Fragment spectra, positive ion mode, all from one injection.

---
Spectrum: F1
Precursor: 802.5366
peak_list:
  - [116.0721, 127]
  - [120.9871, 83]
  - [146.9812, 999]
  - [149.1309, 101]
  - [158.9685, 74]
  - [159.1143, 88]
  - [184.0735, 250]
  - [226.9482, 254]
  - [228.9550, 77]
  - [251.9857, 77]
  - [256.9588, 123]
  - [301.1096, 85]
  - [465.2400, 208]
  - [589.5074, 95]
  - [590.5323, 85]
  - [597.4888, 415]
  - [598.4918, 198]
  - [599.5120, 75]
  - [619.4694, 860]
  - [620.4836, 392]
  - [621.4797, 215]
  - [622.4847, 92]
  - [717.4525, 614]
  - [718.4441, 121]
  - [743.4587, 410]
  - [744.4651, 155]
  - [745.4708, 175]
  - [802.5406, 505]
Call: Tentative composition C46H77NO8P+. Elutes at 12.2 min.
Peak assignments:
  m/z 158.9685 CH4O7P+
  m/z 184.0735 C5H15NO4P+
  m/z 465.2400 C25H38O6P+
  m/z 717.4525 C41H66O8P+ loss of C5H11N
  m/z 718.4441 C40H65NO8P+ loss of C6H12
  m/z 743.4587 C43H68O8P+ loss of C3H9N
  m/z 744.4651 C42H67NO8P+ loss of C4H10
  m/z 802.5406 precursor

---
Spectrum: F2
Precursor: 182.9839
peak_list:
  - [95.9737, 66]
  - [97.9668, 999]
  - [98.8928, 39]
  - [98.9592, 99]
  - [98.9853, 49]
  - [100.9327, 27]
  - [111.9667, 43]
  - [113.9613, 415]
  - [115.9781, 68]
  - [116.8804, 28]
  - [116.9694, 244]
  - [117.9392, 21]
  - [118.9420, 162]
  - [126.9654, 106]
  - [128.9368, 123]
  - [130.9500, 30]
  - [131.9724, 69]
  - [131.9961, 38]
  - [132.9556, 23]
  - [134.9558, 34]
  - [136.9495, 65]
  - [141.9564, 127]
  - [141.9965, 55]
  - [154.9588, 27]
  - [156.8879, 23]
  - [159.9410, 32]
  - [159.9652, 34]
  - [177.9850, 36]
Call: Likely inorganic or metal-containing ion. Elutes at 12.5 min.

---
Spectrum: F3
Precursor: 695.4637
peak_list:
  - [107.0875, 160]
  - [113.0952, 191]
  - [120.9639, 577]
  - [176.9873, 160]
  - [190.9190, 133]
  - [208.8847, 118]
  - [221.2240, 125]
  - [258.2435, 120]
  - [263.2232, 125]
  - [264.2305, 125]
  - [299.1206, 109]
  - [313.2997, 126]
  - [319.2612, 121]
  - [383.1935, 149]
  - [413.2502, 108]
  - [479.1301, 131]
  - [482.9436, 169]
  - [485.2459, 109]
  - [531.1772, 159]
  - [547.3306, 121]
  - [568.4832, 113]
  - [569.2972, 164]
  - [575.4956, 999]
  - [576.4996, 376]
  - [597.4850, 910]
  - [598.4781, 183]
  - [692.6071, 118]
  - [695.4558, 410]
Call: A weak lead: PA 34:2, C37H69O8P, [M+Na]+. Elutes at 12.2 min.
Peak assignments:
  m/z 113.0952 C7H13O+
  m/z 263.2232 C14H31O4+
  m/z 383.1935 C18H33NaO5P+
  m/z 597.4850 C37H66NaO4+ loss of H3PO4
  m/z 695.4558 precursor

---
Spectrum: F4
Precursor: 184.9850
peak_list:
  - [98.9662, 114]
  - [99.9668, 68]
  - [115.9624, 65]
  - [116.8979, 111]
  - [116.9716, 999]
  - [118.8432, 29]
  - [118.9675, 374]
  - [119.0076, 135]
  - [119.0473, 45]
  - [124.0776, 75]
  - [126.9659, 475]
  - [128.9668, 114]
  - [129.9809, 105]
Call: Likely inorganic or metal-containing ion. Elutes at 10.8 min.

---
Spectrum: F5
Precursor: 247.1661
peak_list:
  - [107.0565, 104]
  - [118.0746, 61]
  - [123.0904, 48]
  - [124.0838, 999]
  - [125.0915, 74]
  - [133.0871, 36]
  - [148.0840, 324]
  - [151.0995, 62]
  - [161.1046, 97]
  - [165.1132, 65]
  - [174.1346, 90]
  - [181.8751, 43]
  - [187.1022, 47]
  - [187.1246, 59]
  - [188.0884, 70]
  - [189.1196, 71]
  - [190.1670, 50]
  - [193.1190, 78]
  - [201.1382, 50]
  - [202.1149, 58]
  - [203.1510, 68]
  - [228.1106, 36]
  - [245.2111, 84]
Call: Composition C12H19N6+; not identified further. A better scan would help confirm this. Some main peaks are unassigned, so the spectrum may be mixed. Elutes at 12.3 min.

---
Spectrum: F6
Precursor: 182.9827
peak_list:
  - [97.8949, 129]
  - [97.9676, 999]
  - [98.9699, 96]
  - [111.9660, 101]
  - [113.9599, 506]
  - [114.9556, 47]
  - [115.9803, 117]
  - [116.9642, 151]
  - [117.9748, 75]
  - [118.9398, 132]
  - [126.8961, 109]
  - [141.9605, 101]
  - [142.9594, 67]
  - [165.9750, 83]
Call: Likely inorganic or metal-containing ion. Elutes at 13.2 min.

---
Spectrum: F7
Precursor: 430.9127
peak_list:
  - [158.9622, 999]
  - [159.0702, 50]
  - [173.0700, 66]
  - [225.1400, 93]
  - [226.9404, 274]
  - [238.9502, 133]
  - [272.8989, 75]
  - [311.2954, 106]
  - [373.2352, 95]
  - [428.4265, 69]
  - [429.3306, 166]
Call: Likely inorganic or metal-containing ion. A better scan would help confirm this. Elutes at 12.2 min.

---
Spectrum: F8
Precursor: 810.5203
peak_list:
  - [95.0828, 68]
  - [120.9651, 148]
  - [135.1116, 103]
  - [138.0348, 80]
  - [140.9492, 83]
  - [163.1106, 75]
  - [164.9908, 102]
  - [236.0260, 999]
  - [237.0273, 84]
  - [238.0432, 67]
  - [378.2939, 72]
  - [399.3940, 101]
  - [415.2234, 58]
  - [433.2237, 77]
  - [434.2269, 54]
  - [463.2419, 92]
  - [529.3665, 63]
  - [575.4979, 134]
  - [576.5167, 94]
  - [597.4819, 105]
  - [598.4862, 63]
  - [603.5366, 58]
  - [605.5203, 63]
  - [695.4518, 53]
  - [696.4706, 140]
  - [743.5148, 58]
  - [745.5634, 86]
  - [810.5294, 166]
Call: C42H78NNaO10P+; most likely C42H78NO10P as [M+Na]+. No structure assigned. A better scan would help confirm this. Elutes at 11.0 min.
Peak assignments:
  m/z 743.5148 C39H77NaO9P+ loss of C3HNO
  m/z 810.5294 precursor

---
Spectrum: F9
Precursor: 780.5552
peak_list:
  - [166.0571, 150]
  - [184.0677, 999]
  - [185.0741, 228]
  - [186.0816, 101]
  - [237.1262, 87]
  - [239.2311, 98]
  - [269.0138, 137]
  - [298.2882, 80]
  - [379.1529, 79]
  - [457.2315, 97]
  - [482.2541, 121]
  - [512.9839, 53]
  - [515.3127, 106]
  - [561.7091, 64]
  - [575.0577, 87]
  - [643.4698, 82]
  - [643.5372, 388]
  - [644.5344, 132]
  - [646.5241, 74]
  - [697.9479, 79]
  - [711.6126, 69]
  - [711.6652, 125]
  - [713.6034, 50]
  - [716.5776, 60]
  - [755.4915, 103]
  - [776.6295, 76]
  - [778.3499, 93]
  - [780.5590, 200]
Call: Tentative composition C44H79NO8P+. Elutes at 11.2 min.

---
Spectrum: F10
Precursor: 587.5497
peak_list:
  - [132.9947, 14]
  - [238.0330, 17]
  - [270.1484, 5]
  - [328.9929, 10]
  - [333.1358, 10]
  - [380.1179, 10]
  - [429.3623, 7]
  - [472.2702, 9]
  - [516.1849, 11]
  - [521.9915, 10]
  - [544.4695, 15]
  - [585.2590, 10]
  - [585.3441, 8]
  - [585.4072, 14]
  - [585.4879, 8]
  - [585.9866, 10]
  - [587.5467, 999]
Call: Composition C36H72N2NaO2+; not identified further. This ion alone may not settle the call. Elutes at 11.5 min.

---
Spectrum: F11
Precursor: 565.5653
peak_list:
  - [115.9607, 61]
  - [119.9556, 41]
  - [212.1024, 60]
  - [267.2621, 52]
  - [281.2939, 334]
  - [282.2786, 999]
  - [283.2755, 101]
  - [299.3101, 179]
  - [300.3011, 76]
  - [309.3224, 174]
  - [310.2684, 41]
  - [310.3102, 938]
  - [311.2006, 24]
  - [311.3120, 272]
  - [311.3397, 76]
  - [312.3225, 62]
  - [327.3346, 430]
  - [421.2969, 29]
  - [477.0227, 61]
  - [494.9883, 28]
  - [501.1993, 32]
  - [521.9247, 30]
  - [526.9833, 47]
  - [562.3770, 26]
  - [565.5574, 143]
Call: [M+H]+ of C36H72N2O2; probably N-[2-(hexadecanoylamino)ethyl]octadecanamide, CCCCCCCCCCCCCCCCCC(=O)NCCNC(=O)CCCCCCCCCCCCCCC or a near isomer. Elutes at 11.5 min.
Peak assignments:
  m/z 281.2939 C18H37N2+
  m/z 282.2786 C18H36NO+
  m/z 283.2755 C17H35N2O+
  m/z 310.3102 C20H40NO+
  m/z 311.3397 C20H43N2+
  m/z 327.3346 C20H43N2O+
Possible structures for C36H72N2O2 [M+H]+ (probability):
  N-[2-(hexadecanoylamino)ethyl]octadecanamide, CCCCCCCCCCCCCCCCCC(=O)NCCNC(=O)CCCCCCCCCCCCCCC (72%)
  something else (28%)

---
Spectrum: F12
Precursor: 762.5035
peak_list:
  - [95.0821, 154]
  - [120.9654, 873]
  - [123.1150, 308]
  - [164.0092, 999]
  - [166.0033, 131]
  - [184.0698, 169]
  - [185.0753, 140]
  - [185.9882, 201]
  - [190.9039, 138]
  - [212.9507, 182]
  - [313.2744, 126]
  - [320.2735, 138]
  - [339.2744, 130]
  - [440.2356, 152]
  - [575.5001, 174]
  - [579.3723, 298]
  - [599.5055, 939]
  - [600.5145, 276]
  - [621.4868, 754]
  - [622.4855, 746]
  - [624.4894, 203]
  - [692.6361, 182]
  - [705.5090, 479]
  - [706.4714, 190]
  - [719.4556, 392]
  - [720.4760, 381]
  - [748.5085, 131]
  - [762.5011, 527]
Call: Tentative composition C41H74NNaO8P+. Class: Glycerophospholipids. Elutes at 12.1 min.
Peak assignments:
  m/z 313.2744 C19H37O3+
  m/z 440.2356 C17H40NNaO8P+
  m/z 719.4556 C39H69NaO8P+ loss of C2H5N
  m/z 762.5011 precursor

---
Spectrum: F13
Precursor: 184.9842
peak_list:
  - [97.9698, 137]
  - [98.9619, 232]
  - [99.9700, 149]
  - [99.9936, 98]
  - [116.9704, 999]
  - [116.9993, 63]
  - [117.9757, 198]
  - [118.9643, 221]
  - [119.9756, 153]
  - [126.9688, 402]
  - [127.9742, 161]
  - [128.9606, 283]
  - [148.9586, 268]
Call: Likely inorganic or metal-containing ion. Elutes at 11.9 min.

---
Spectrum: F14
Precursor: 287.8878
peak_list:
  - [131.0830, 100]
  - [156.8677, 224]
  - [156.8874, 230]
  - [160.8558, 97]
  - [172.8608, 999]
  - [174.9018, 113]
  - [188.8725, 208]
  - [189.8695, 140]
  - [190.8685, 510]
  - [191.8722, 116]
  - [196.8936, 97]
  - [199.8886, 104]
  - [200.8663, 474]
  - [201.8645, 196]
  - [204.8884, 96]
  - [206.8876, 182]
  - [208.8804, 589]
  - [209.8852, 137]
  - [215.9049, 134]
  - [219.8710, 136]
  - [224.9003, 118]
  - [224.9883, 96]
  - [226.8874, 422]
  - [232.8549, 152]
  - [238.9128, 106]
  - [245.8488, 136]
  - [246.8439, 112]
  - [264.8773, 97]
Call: Tentative composition C4H5Cl2KNO5S+. A better scan would help confirm this. Some main peaks are unassigned, so the spectrum may be mixed. Elutes at 12.5 min.

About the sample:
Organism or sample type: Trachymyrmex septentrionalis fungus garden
Acquired on: maXis
Latitude and longitude as deposited: 33.08 N, 81.77 W
Material: fungus garden
Extract: dichloromethane-methanol 2:1
Method: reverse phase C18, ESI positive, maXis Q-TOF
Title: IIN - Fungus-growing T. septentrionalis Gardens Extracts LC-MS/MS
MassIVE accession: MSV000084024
